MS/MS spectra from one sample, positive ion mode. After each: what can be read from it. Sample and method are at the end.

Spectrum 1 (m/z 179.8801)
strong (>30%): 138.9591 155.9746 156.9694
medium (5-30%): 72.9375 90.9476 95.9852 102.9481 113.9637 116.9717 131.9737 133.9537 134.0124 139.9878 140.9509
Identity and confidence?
Likely inorganic or metal-containing ion. tR 735 s.

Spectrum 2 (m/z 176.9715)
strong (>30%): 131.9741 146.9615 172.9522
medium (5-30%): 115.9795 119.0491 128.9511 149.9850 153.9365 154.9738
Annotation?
Likely inorganic or metal-containing ion. tR 729 s.

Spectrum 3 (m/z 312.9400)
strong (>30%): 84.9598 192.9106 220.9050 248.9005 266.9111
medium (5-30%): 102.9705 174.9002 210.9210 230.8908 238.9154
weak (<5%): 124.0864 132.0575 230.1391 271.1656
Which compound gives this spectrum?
Likely inorganic or metal-containing ion. tR 724 s.

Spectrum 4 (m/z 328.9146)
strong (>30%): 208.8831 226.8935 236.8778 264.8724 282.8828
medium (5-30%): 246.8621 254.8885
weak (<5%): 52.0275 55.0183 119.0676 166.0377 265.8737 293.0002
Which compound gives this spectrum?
Likely inorganic or metal-containing ion. tR 725 s.

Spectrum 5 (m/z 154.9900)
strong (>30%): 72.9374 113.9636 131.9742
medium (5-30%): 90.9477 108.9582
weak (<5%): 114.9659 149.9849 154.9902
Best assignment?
Likely inorganic or metal-containing ion. tR 735 s.

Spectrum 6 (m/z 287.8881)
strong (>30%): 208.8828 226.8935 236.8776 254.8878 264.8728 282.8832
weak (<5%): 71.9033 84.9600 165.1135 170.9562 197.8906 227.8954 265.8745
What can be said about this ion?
Likely inorganic or metal-containing ion. tR 724 s.

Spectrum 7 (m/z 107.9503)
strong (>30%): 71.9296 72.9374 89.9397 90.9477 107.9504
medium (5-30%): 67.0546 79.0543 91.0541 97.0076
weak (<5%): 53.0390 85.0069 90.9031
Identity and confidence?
Likely inorganic or metal-containing ion. tR 743 s.

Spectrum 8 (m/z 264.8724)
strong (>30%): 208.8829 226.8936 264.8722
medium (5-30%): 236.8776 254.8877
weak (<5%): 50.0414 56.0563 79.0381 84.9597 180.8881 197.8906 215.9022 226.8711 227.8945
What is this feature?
Likely inorganic or metal-containing ion. tR 725 s.

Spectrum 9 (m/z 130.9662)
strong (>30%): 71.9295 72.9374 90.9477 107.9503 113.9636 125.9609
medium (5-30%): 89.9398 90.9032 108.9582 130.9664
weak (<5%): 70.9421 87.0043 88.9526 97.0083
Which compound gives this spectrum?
Likely inorganic or metal-containing ion. tR 743 s.

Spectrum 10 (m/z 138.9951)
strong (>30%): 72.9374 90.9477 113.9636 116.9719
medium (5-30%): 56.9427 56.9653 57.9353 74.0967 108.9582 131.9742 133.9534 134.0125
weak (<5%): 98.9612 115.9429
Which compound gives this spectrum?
Likely inorganic or metal-containing ion. tR 726 s.

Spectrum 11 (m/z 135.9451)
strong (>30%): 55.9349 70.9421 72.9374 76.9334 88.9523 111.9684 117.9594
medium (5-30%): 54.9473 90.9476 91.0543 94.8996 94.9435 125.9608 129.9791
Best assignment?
Likely inorganic or metal-containing ion. tR 727 s.

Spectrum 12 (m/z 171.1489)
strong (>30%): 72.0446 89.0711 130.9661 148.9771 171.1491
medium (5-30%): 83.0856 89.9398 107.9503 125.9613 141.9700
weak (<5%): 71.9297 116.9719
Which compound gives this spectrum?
Tentative composition C9H19N2O+. Much of the strong signal is not assigned to this ion. tR 747 s.

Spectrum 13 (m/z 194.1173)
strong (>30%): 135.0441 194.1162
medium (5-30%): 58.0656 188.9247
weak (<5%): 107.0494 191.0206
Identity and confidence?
Tentatively (4-carboxyphenyl)methyl-trimethylazanium, C[N+](C)(C)Cc1ccc(C(=O)O)cc1 or a related isomer (C11H16NO2, [M]+). tR 740 s.
Annotated peaks: 194.1162 = precursor; 135.0441 = C8H7O2+ (C3H9N lost); 107.0494 = C7H7O+ (C4H9NO lost); 58.0656 = C3H8N+ (C8H8O2 lost)
Candidates for C11H16NO2 [M]+, with the chance of each: (4-carboxyphenyl)methyl-trimethylazanium, C[N+](C)(C)Cc1ccc(C(=O)O)cc1 (34%); (3-carboxyphenyl)methyl-trimethylazanium, C[N+](C)(C)Cc1cccc(C(=O)O)c1 (6%); something else (60%)

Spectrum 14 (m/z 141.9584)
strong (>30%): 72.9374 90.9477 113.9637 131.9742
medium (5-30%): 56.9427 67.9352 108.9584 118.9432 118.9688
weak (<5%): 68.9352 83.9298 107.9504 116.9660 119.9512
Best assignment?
Likely inorganic or metal-containing ion. tR 749 s.

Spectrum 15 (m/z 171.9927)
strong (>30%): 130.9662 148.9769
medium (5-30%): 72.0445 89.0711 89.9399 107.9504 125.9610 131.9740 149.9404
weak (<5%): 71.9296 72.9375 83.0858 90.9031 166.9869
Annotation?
Likely inorganic or metal-containing ion. tR 744 s.

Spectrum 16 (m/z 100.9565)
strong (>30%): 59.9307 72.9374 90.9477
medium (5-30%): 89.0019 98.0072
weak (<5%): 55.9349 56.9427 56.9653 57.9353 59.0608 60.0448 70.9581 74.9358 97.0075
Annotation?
Likely inorganic or metal-containing ion. tR 727 s.

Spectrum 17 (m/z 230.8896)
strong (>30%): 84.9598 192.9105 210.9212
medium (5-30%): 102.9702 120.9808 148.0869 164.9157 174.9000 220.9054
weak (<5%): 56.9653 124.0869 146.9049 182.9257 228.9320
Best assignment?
Likely inorganic or metal-containing ion. tR 726 s.

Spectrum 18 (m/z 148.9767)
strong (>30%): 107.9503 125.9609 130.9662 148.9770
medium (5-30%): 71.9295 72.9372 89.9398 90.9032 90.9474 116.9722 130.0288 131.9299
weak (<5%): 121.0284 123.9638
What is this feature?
Likely inorganic or metal-containing ion. tR 729 s.

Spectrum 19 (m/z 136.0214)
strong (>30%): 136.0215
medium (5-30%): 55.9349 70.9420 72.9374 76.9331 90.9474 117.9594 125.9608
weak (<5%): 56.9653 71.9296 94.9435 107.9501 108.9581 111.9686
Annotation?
Likely inorganic or metal-containing ion. tR 736 s.

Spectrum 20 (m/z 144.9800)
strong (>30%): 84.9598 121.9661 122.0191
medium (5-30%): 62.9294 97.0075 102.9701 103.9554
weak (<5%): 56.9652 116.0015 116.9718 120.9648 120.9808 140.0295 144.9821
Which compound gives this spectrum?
Likely inorganic or metal-containing ion. tR 730 s.

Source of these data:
Organism: Homo sapiens
MS platform: Q Exactive
Study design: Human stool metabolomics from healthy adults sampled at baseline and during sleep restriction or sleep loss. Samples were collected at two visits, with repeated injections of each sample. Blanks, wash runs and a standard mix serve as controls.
Sample: treatment: sleep restriction/sleep loss; material: stool; extract: ethanol-water (9:1); time: visit 1; method: C18 reverse phase, positive mode, Q Exactive
Title: ONR Primary - Stool
